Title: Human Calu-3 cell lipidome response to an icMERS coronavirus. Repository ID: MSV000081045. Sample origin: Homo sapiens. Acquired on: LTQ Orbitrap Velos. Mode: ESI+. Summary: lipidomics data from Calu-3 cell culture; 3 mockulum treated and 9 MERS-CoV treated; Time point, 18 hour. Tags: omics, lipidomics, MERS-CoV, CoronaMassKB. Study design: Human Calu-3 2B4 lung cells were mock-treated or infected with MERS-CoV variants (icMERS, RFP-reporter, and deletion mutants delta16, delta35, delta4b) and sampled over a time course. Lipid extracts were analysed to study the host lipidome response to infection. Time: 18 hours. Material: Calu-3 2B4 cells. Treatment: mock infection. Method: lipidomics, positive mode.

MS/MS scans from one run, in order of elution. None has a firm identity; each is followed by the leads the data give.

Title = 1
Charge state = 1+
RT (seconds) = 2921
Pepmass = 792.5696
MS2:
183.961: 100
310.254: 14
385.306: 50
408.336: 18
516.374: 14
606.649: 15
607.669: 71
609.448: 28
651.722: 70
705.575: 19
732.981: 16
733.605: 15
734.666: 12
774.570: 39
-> Best ion formula, uncertain: C42H83NO10P+. Some main peaks are unassigned, so the spectrum may be mixed.

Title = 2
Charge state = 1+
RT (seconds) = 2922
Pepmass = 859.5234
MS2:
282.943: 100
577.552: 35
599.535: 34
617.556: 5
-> Best ion formula, uncertain: C43H81NaO13P+. This scan alone may not settle the call. Some main peaks are unassigned, so the spectrum may be mixed.

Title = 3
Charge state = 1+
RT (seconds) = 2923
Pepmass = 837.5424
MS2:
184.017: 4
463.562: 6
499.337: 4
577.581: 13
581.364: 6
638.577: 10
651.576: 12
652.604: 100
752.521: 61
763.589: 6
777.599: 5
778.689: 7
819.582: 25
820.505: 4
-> Best ion formula, uncertain: C43H82O13P+. Another ion of the same compound would help confirm this.

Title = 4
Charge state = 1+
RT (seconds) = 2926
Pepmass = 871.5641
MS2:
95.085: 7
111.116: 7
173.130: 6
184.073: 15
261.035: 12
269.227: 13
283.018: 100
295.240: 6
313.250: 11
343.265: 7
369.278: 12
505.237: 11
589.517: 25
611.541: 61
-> By mass alone: 111.116 C8H15+, 95.085 C7H11+.

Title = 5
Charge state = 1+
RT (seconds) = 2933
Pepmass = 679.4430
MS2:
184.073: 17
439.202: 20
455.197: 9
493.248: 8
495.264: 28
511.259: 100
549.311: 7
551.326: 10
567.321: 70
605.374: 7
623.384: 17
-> Best ion formula, uncertain: C42H64O5P+.
Possible structures for C42H63O5P [M+H]+ (probability): CC(C)(C)c1ccc(OP(=O)(Oc2ccc(C(C)(C)C)cc2C(C)(C)C)Oc2ccc(C(C)(C)CO)cc2C(C)(C)C)c(C(C)(C)C)c1 (in silico): 0.14 | not listed: 0.86
Peak formulas, by exact mass: 439.202 = C26H32O4P+ | 455.197 = C26H32O5P+ | 493.248 = C30H38O4P+ | 495.264 = C30H40O4P+ | 511.259 = C30H40O5P+ | 549.311 = C34H46O4P+ | 551.326 = C34H48O4P+ | 567.321 = C34H48O5P+ | 605.374 = C38H54O4P+ (C4H10O lost) | 623.384 = C38H56O5P+ (C4H8 lost)

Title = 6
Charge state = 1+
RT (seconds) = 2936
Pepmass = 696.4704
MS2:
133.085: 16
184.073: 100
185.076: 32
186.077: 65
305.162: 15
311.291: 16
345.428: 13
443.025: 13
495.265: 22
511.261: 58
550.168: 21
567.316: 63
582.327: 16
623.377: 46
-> Best ion formula, uncertain: C42H67NO5P+. This scan alone may not settle the call.

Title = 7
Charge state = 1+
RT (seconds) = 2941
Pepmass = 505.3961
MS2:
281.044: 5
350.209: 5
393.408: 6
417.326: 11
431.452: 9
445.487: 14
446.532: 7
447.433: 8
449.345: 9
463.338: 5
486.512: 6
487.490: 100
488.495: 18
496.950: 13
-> Reads as siloxane background ion. This scan alone may not settle the call.

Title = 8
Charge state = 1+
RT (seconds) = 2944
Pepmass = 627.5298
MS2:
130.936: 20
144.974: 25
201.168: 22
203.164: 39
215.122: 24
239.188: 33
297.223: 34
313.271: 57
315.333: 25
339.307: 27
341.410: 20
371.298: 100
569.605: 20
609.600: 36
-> Best ion formula, uncertain: C41H71O4+.

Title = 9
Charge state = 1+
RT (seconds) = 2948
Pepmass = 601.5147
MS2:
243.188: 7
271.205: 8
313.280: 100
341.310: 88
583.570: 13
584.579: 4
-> Composition C39H69O4+; not identified further. This scan alone may not settle the call. Some main peaks are unassigned, so the spectrum may be mixed.

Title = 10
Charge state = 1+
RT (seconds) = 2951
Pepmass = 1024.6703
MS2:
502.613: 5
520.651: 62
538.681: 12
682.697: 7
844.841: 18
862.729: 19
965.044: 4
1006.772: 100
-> Best ion formula, uncertain: C52H98NO18+. This scan alone may not settle the call. Some main peaks are unassigned, so the spectrum may be mixed.

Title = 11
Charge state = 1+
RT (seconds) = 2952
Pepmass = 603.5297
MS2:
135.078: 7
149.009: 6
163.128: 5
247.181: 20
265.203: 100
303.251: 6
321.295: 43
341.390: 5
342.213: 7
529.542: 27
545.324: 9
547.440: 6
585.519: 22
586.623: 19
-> Composition C39H71O4+; not identified further. This scan alone may not settle the call.

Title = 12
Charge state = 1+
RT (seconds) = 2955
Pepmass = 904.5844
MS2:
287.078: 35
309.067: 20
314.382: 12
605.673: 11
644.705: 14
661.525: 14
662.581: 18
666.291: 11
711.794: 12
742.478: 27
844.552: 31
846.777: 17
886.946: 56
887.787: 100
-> Best ion formula, uncertain: C47H87NO13P+.

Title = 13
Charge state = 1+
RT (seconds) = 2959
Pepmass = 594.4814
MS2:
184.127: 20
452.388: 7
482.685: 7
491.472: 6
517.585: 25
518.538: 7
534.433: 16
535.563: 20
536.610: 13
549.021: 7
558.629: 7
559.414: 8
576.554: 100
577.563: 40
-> Composition C32H69NO6P+; not identified further. This scan alone may not settle the call.

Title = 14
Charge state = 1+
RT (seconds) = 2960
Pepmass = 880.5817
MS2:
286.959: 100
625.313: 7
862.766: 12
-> Best ion formula, uncertain: C45H87NO13P+. Another ion of the same compound would help confirm this.

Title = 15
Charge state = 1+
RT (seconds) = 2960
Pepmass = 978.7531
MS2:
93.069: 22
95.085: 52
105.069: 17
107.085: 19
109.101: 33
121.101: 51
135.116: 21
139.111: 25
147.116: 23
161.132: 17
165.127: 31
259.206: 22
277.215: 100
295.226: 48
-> C57H104NO11+; most likely C57H100O11 as [M+NH4]+. No structure assigned. Class: Glycerolipids.
Peak formulas, by exact mass: 93.069 = C7H9+ | 95.085 = C7H11+ | 105.069 = C8H9+ | 107.085 = C8H11+ | 109.101 = C8H13+ | 121.101 = C9H13+ | 135.116 = C10H15+ | 139.111 = C9H15O+ | 147.116 = C11H15+ | 161.132 = C12H17+ | 165.127 = C11H17O+ | 259.206 = C18H27O+ | 277.215 = C18H29O2+ | 295.226 = C18H31O3+

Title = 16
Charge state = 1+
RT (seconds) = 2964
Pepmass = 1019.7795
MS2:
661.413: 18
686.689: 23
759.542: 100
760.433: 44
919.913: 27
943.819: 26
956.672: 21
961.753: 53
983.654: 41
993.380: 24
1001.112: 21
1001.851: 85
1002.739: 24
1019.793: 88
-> Best ion formula, uncertain: C59H107N2O11+. Another ion of the same compound would help confirm this.

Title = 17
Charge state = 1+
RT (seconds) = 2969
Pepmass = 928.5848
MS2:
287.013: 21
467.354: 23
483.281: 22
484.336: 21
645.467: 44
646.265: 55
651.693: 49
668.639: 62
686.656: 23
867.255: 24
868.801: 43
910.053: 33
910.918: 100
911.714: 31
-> Best ion formula, uncertain: C49H87NO13P+.

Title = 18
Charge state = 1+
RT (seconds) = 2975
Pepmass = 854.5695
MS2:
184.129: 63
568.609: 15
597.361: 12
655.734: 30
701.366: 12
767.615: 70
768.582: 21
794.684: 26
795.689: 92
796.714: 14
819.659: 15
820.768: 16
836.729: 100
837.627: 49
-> Best ion formula, uncertain: C43H85NO13P+. This scan alone may not settle the call. Some main peaks are unassigned, so the spectrum may be mixed.

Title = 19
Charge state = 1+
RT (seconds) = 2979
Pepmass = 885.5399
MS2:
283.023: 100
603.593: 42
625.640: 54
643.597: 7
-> C45H83NaO13P+; most likely C45H83O13P as [M+Na]+. No structure assigned. Class: Glycerophospholipids.
Peak formulas, by exact mass: 643.597 = C41H80NaO3+

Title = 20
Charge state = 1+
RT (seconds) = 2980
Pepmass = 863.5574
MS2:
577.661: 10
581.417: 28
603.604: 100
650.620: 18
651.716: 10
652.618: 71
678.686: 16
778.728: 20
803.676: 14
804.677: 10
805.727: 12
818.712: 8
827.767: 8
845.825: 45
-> Best ion formula, uncertain: C45H84O13P+. Another ion of the same compound would help confirm this.

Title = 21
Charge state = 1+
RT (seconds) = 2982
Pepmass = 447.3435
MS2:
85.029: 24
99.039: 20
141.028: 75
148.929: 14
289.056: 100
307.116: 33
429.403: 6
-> Best ion formula, uncertain: C28H47O4+. This scan alone may not settle the call. Some main peaks are unassigned, so the spectrum may be mixed.

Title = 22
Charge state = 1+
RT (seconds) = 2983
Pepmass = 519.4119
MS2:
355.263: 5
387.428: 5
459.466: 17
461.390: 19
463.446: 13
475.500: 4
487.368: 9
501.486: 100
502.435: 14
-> Best ion formula, uncertain: C31H55N2O4+. This scan alone may not settle the call.

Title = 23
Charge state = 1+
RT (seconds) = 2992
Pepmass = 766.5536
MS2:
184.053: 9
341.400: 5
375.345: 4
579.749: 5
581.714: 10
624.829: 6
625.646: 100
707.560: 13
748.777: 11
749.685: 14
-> Best ion formula, uncertain: C40H81NO10P+. Some main peaks are unassigned, so the spectrum may be mixed.

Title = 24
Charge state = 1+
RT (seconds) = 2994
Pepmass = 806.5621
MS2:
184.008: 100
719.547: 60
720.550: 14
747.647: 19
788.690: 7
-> Best ion formula, uncertain: C46H81NO8P+. This scan alone may not settle the call.

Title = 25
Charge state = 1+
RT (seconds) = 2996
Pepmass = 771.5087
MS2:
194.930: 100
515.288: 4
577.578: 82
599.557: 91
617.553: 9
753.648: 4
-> Best ion formula, uncertain: C40H77NaO10P+. Another ion of the same compound would help confirm this.
Peak formulas, by exact mass: 194.930 = CHNaO8P+ | 599.557 = C37H75O5+

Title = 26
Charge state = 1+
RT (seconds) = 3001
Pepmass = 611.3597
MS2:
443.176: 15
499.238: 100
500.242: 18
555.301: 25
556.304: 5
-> Best ion formula, uncertain: C40H52O3P+. Class: Benzene and substituted derivatives.
Possible structures for C40H51O3P [M+H]+ (probability): CC(C)(C)c1ccc(OP(Oc2ccc(-c3ccccc3)cc2)Oc2ccc(C(C)(C)C)cc2C(C)(C)C)c(C(C)(C)C)c1 (in silico): 0.10 | not listed: 0.90
Peak formulas, by exact mass: 443.176 = C28H28O3P+ | 499.238 = C32H36O3P+ | 555.301 = C36H44O3P+ (C4H8 lost)

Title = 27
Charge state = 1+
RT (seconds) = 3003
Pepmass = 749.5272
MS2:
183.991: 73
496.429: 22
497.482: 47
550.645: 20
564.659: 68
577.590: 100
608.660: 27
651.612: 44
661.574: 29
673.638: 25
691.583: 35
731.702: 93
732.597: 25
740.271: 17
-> Best ion formula, uncertain: C40H78O10P+.

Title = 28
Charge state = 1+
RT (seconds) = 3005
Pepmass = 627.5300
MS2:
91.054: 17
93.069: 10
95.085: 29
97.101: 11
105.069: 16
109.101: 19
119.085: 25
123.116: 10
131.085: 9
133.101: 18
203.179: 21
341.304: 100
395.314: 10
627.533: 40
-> Best ion formula, uncertain: C41H71O4+.
Peak formulas, by exact mass: 91.054 = C7H7+ | 93.069 = C7H9+ | 95.085 = C7H11+ | 97.101 = C7H13+ | 105.069 = C8H9+ | 109.101 = C8H13+ | 119.085 = C9H11+ | 123.116 = C9H15+ | 131.085 = C10H11+ | 133.101 = C10H13+ | 203.179 = C15H23+ | 341.304 = C21H41O3+ | 395.314 = C24H43O4+ | 627.533 = precursor

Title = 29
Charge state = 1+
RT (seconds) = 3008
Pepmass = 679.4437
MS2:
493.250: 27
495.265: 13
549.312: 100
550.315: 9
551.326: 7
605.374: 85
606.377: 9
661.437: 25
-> Candidate ion formulas, none certain: C44H59N2O4+ (89% of fragment height). Top candidate: [M+H]+ of C44H58N2O4. If C44H59N2O4+: assigned ions: 661.437 C44H57N2O3+, 605.374 C40H49N2O3+, 551.326 C36H43N2O3+, 549.312 C36H41N2O3+, 495.265 C32H35N2O3+, 493.250 C32H33N2O3+. Mass differences fit H2O to 661.437.
